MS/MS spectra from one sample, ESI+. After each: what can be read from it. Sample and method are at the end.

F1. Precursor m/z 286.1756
70.065 29 C4H8N+
72.081 32 C4H10N+
84.081 3
86.097 6 C5H12N+
112.112 3
116.071 100 C5H10NO2+
117.074 3
141.102 4
143.118 21 C7H15N2O+
169.097 3
171.113 11 C8H15N2O2+
173.092 6 C7H13N2O3+
187.108 12 C8H15N2O3+ (loss of C5H9NO)
215.139 6 C10H19N2O3+ (loss of C3H5NO)
267.142 3
286.176 3 C13H24N3O4+ precursor
Annotation?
Tentatively Ala-Val-Pro, CC(N)C(=O)NC(C(=O)N1CCCC1C(=O)O)C(C)C or a related isomer (C13H23N3O4, [M+H]+). Estimated probability 0.52. Retention 0.4 min.
Structure candidates for C13H23N3O4 [M+H]+, most likely first: Ala-Val-Pro, CC(N)C(=O)NC(C(=O)N1CCCC1C(=O)O)C(C)C 0.32; Val-Ala-Pro, CC(NC(=O)C(N)C(C)C)C(=O)N1CCCC1C(=O)O 0.04; CC(C)CC(N)C(=O)NCC(=O)N1CCCC1C(=O)O 0.04; not listed 0.60

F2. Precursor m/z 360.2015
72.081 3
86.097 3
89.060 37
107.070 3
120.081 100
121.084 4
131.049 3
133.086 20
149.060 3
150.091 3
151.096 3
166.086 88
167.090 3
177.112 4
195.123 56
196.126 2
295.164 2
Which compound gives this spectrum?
Formula candidates: C17H30NO7+ 0.70. If C17H30NO7+: assigned ions: 195.123 C8H19O5+, 177.112 C8H17O4+, 166.086 C9H12NO2+, 89.060 C4H9O2+. Retention 0.4 min.

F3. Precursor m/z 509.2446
72.081 13 C4H10N+
81.034 14 C5H5O+
86.097 80 C5H12N+
96.044 30 C5H6NO+
116.071 17 C5H10NO2+
126.055 13 C6H8NO2+
128.107 34 C7H14NO+
164.107 81 C10H14NO+
165.066 16 C8H9N2O2+
194.118 43 C11H16NO2+
196.133 18 C11H18NO2+
212.128 25 C11H18NO3+
216.098 13 C8H14N3O4+
217.082 19 C8H13N2O5+
221.128 39 C12H17N2O2+
230.139 62 C11H20NO4+
278.150 35 C14H20N3O3+
279.131 13
295.092 20
306.144 38
312.119 13 C15H20O7+•
318.144 15
408.176 22 C19H26N3O7+
420.176 13 C20H26N3O7+ (loss of H11NO4)
425.203 100
426.195 15
437.203 24
455.213 33 C20H31N4O8+ (loss of 3 H2O)
Identity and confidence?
C20H37N4O11+; most likely C20H36N4O11 as [M+H]+. No structure assigned. Estimated probability 0.80. Retention 0.4 min.
Structure candidates for C20H36N4O11 [M+H]+, most likely first: CC(C)CC(NCC(=O)C(O)C(O)C(O)CO)C(=O)NC(CC(N)=O)C(=O)NC(C(=O)O)C(C)O (in silico) 0.11; not listed 0.89

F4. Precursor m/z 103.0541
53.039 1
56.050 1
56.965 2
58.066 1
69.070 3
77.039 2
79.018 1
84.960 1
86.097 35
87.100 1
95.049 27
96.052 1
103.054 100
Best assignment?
Low-mass fragments fit 77.039 C6H5+. Retention 0.4 min.

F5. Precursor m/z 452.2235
72.081 49 C4H10N+
86.097 100 C5H12N+
114.091 60 C6H12NO+
120.066 25 C4H10NO3+
126.055 18 C6H8NO2+
128.107 95 C7H14NO+
132.102 17 C6H14NO2+
157.134 26 C8H17N2O+
159.077 38 C6H11N2O3+
164.107 17 C10H14NO+
171.113 22 C8H15N2O2+
185.128 60 C9H17N2O2+
194.118 18 C11H16NO2+
195.112 23 C10H15N2O2+
199.144 23 C10H19N2O2+
203.139 18 C9H19N2O3+
204.087 21 C8H14NO5+
212.128 24 C11H18NO3+
213.123 46 C10H17N2O3+
227.139 34 C11H19N2O3+
230.139 18 C11H20NO4+
255.098 16
272.160 30 C12H22N3O4+
296.160 36
314.171 30 C14H24N3O5+
332.182 26 C14H26N3O6+
368.180 25 C17H26N3O6+ (loss of CH8O4)
398.191 17 C18H28N3O7+ (loss of 3 H2O)
Which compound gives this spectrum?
C18H34N3O10+; most likely C18H33N3O10 as [M+H]+. No structure assigned. Estimated probability 0.75. Retention 0.5 min.

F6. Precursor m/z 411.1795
72.081 42 C4H10N+
81.034 5 C5H5O+
85.029 4
104.053 10 C4H10NS+
114.091 4
133.032 13 C5H9O2S+
150.059 19 C5H12NO2S+
150.091 59 C9H12NO+
154.086 6 C8H12NO2+
159.089 5
164.107 5 C10H14NO+
180.102 23 C10H14NO2+
182.064 5 C9H12NOS+
182.118 12 C10H16NO2+
198.113 15 C10H16NO3+
216.123 35 C10H18NO4+
228.069 23
249.127 21 C10H21N2O3S+
258.079 6
276.090 9 C11H18NO5S+
327.137 100 C15H23N2O4S+ (loss of CH8O4)
328.140 9
339.138 11 C16H23N2O4S+ (loss of H8O4)
357.148 50 C16H25N2O5S+ (loss of 3 H2O)
358.152 5
375.159 41 C16H27N2O6S+ (loss of 2 H2O)
376.162 4
393.169 14 C16H29N2O7S+ (loss of H2O)
Best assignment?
C16H31N2O8S+; most likely C16H30N2O8S as [M+H]+. No structure assigned. Estimated probability 0.87. Retention 0.5 min.
Structure candidates for C16H30N2O8S [M+H]+, most likely first: CSCCC(NC(=O)C(NCC(=O)C(O)C(O)C(O)CO)C(C)C)C(=O)O (in silico) 0.09; CSCCC(NC(=O)C(NCC1(O)OCC(O)C(O)C1O)C(C)C)C(=O)O (in silico) 0.04; not listed 0.87

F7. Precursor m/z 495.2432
81.034 19 C5H5O+
82.065 35 C5H8N+
84.081 100 C5H10N+
86.097 18 C5H12N+
129.102 16 C6H13N2O+
130.065 24 C9H8N+
139.087 16 C7H11N2O+
159.092 12 C10H11N2+
164.107 17 C10H14NO+
179.118 11 C10H15N2O+
185.056 12 C7H9N2O4+
188.071 15 C11H10NO2+
207.113 17 C11H15N2O2+
210.092 19 C14H12NO+
210.113 11 C11H16NO3+
225.124 12 C11H17N2O3+
228.123 13 C11H18NO4+
230.139 14 C11H20NO4+
240.102 22 C15H14NO2+
242.186 15 C12H24N3O2+
255.134 13 C12H19N2O4+
258.112 17 C15H16NO3+
293.149 17 C15H21N2O4+
314.149 61 C17H20N3O3+
333.192 12 C17H25N4O3+
410.192 24 C19H28N3O7+ (loss of C4H7NO)
411.202 65
441.217 14
Which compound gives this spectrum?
Tentative composition C23H35N4O8+. This scan alone may not settle the call. Estimated probability 0.72. Retention 0.5 min.

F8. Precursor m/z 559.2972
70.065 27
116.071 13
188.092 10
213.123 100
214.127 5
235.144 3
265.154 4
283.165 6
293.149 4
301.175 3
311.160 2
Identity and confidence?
Formula candidates: C25H43N4O10+ 0.15. Low-mass fragments fit 116.071 C5H10NO2+, 70.065 C4H8N+. Retention 0.5 min.

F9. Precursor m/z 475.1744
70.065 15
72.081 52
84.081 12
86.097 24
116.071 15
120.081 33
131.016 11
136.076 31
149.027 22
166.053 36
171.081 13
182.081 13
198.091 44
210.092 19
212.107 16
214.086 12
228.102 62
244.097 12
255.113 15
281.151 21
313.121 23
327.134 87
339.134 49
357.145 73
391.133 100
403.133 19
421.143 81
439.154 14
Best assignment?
Reads as metal adduct ion. Estimated probability 0.56. Retention 0.5 min.

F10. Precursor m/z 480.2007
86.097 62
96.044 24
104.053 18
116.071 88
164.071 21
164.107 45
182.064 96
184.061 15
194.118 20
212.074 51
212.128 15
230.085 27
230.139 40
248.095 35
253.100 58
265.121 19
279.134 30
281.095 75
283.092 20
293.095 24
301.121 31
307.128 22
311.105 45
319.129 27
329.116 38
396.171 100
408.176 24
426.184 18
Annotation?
Low-mass fragments fit 164.107 C10H14NO+, 116.071 C5H10NO2+, 96.044 C5H6NO+, 86.097 C5H12N+. Retention 0.5 min.

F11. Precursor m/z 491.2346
70.065 23 C4H8N+
72.081 100 C4H10N+
116.071 73 C5H10NO2+
152.071 18 C8H10NO2+
165.066 26 C8H9N2O2+
186.124 26 C8H16N3O2+
193.061 25 C9H9N2O3+
195.076 19 C9H11N2O3+
214.117 13
223.071 14 C10H11N2O4+
225.160 14 C12H21N2O2+
230.139 12 C11H20NO4+
231.096 13
241.082 22 C10H13N2O5+
242.186 26 C12H24N3O2+
247.108 20 C13H15N2O3+
264.134 59 C13H18N3O3+
271.128 11 C12H19N2O5+
277.118 10
292.129 69
294.144 28 C14H20N3O4+
295.128 44 C14H19N2O5+
304.128 12
312.155 70 C14H22N3O5+
322.140 35 C17H22O6+•
340.151 63 C15H22N3O6+
358.162 12 C15H24N3O7+
407.191 31
Which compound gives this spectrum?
Tentative composition C20H35N4O10+. Estimated probability 0.59. Retention 0.5 min.
Structure candidates for C20H34N4O10 [M+H]+, most likely first: CC(C)C(NC(=O)C(CC(N)=O)NCC(=O)C(O)C(O)C(O)CO)C(=O)N1CCCC1C(=O)O (in silico) 0.15; not listed 0.85

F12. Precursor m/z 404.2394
70.065 5 C4H8N+
72.081 9 C4H10N+
82.065 25 C5H8N+
84.081 19 C5H10N+
86.097 26 C5H12N+
89.060 4 C4H9O2+
110.060 6 C6H8NO+
110.071 10 C5H8N3+
114.091 5 C6H12NO+
120.081 5 C8H10N+
129.102 6 C6H13N2O+
141.102 8 C7H13N2O+
144.102 5 C7H14NO2+
173.128 8 C8H17N2O2+
195.149 68 C11H19N2O+
197.165 9 C11H21N2O+
223.144 43 C12H19N2O2+
225.160 32 C12H21N2O2+
230.139 5 C11H20NO4+
242.186 11 C12H24N3O2+
254.186 8 C13H24N3O2+
320.197 100 C17H26N3O3+ (loss of CH8O4)
321.200 7
332.197 10 C18H26N3O3+ (loss of H8O4)
350.208 26 C18H28N3O4+ (loss of 3 H2O)
368.219 14 C18H30N3O5+ (loss of 2 H2O)
386.229 18 C18H32N3O6+ (loss of H2O)
404.241 20 C18H34N3O7+ precursor
Best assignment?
C18H34N3O7+; most likely C18H33N3O7 as [M+H]+. No structure assigned. Estimated probability 0.86. Retention 0.5 min.

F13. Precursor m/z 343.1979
69.070 3
70.065 21 C4H8N+
72.081 6 C4H10N+
84.081 4 C5H10N+
86.097 100 C5H12N+
87.055 3
100.076 4
110.071 5 C5H8N3+
114.091 3
116.071 53 C5H10NO2+
129.102 4 C6H13N2O+
130.123 5 C7H16NO+
141.102 6 C7H13N2O+
155.118 3
171.076 5 C7H11N2O3+
183.113 20 C9H15N2O2+
195.076 7 C9H11N2O3+
196.060 21 C9H10NO4+
200.139 8 C9H18N3O2+
201.123 4
211.108 14 C10H15N2O3+
212.103 4
213.087 9 C9H13N2O4+
228.134 42 C10H18N3O3+
230.114 7 C9H16N3O4+
281.149 4
326.171 3
343.198 4 C15H27N4O5+ precursor
What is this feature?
Tentatively Leu-Asn-Pro, CC(C)CC(N)C(=O)NC(CC(N)=O)C(=O)N1CCCC1C(=O)O or a related isomer (C15H26N4O5, [M+H]+). Estimated probability 0.52. Retention 0.5 min.
Structure candidates for C15H26N4O5 [M+H]+, most likely first: Leu-Asn-Pro, CC(C)CC(N)C(=O)NC(CC(N)=O)C(=O)N1CCCC1C(=O)O 0.52; Ile-Asn-Pro, CCC(C)C(N)C(=O)NC(CC(N)=O)C(=O)N1CCCC1C(=O)O 0.08; not listed 0.40

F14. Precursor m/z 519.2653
84.081 32 C5H10N+
86.096 40 C5H12N+
96.044 14 C5H6NO+
116.071 33 C5H10NO2+
129.102 20 C6H13N2O+
164.107 34 C10H14NO+
194.117 18 C11H16NO2+
195.149 38 C11H19N2O+
196.133 15 C11H18NO2+
207.113 38 C11H15N2O2+
209.129 94 C11H17N2O2+
212.128 13 C11H18NO3+
221.129 13 C12H17N2O2+
223.144 15 C12H19N2O2+
225.124 11 C11H17N2O3+
227.103 11 C10H15N2O4+
230.139 40 C11H20NO4+
239.139 31 C12H19N2O3+
242.150 19 C11H20N3O3+
255.134 24 C12H19N2O4+
257.149 19 C12H21N2O4+
292.165 42 C15H22N3O3+
320.161 100 C18H24O5+•
322.176 12 C16H24N3O4+
332.160 19 C19H24O5+•
350.171 22 C19H26O6+•
368.182 13 C17H26N3O6+
435.218 44
Which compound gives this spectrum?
Tentative composition C22H39N4O10+. This ion alone may not settle the call. Estimated probability 0.76. Retention 0.5 min.

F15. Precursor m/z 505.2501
70.065 16 C4H8N+
86.096 31 C5H12N+
96.044 19 C5H6NO+
116.071 53 C5H10NO2+
164.107 67 C10H14NO+
165.066 17 C8H9N2O2+
194.117 28 C11H16NO2+
195.076 15 C9H11N2O3+
196.060 52 C9H10NO4+
196.133 13 C11H18NO2+
211.108 12 C10H15N2O3+
212.128 25 C11H18NO3+
221.129 17 C12H17N2O2+
228.134 18 C10H18N3O3+
230.139 46 C11H20NO4+
278.149 62 C14H20N3O3+
279.131 16
306.144 100
307.129 12
308.160 15 C15H22N3O4+
318.145 18 C18H22O5+•
326.171 19 C15H24N3O5+
336.155 23
354.166 24 C16H24N3O6+
404.182 11 C20H26N3O6+
421.208 93
422.204 16
451.218 22 C21H31N4O7+ (loss of 3 H2O)
What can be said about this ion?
Tentative composition C21H37N4O10+. Estimated probability 0.64. Retention 0.5 min.

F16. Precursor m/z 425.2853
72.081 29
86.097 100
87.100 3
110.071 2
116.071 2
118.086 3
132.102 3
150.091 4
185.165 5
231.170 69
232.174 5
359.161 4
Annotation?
Formula candidates: C19H41N2O8+ 0.10. Low-mass fragments fit 86.097 C5H12N+, 72.081 C4H10N+. Retention 0.5 min.

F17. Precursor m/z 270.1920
60.056 3
86.096 3
98.060 7 C5H8NO+
166.123 3
182.165 3
183.149 25 C10H19N2O+ (loss of C2H5N3O)
210.160 3
211.144 91 C11H19N2O2+ (loss of CH5N3)
212.147 4
225.171 2
253.166 15 C12H21N4O2+ (loss of NH3)
270.192 100 C12H24N5O2+ precursor
Which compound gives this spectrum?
Tentatively cyclo(L-Leu-Arg), CC(C)CC1NC(=O)C(CCCNC(=N)N)NC1=O or a related isomer (C12H23N5O2, [M+H]+). Estimated probability 0.51. Retention 0.5 min.
Structure candidates for C12H23N5O2 [M+H]+, most likely first: cyclo(L-Leu-Arg), CC(C)CC1NC(=O)C(CCCNC(=N)N)NC1=O 0.36; CCC(C)C1NC(=O)C(CCCNC(=N)N)NC1=O (in silico) 0.08; not listed 0.56

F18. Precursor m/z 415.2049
60.045 8 C2H6NO+
70.065 14 C4H8N+
81.034 7 C5H5O+
84.081 19 C5H10N+
86.096 7 C5H12N+
116.071 8 C5H10NO2+
120.081 30 C8H10N+
129.102 79 C6H13N2O+
138.055 9 C7H8NO2+
144.102 38 C7H14NO2+
166.086 29 C9H12NO2+
187.108 24 C8H15N2O3+
196.094 12 C8H15NNaO3+
207.113 13 C11H15N2O2+
235.108 18
244.097 14 C14H14NO3+
253.118 13
253.152 21 C11H22N2NaO3+
270.131 12 C11H21NNaO5+
295.162 20 C13H24N2NaO4+
300.191 13
316.136 10 C12H23NNaO7+ (loss of C5H9NO)
331.129 100
332.132 12
361.139 12
379.149 9
379.186 8
415.205 79 C17H32N2NaO8+ precursor
What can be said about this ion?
C17H32N2NaO8+; most likely C17H32N2O8 as [M+Na]+. No structure assigned. Estimated probability 0.80. Retention 0.5 min.

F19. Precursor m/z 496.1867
81.034 19 C5H5O+
82.065 24 C5H8N+
84.044 19 C4H6NO+
84.081 72 C5H10N+
86.096 31 C5H12N+
130.050 20 C5H8NO3+
130.065 62 C9H8N+
144.081 60 C10H10N+
156.081 41 C11H10N+
159.092 22 C10H11N2+
164.107 23 C10H14NO+
170.060 48 C11H8NO+
183.091 20 C12H11N2+
185.056 45 C7H9N2O4+
210.092 90 C14H12NO+
222.091 19 C15H12NO+
230.139 32
231.142 28
240.102 100 C15H14NO2+
258.112 94 C15H16NO3+
263.175 18
264.179 29
276.123 32 C15H18NO4+
314.149 33 C17H20N3O3+
317.112 25 C16H17N2O5+
411.193 30 C26H25N3O2+•
442.157 19 C29H20N3O2+ (loss of 3 H2O)
460.167 22 C29H22N3O3+ (loss of 2 H2O)
Identity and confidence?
Tentative composition C29H26N3O5+. Estimated probability 0.58. Retention 0.5 min.
Structure candidates for C29H25N3O5 [M+H]+, most likely first: Cc1ccc(N2C(=O)C3C(c4ccccc4O)NC(Cc4c[nH]c5ccccc45)(C(=O)O)C3C2=O)cc1 0.13; Cc1cccc(N2C(=O)C3C(c4ccccc4O)NC(Cc4c[nH]c5ccccc45)(C(=O)O)C3C2=O)c1 0.07; not listed 0.80

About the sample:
Sample origin: Homo sapiens
Instrument: Q Exactive
Study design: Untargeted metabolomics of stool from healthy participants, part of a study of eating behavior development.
Extract: ethanol-water (9:1)
Method: C18 RP-UHPLC, Q Exactive, positive mode
Clinical group: healthy
Material: stool
Project: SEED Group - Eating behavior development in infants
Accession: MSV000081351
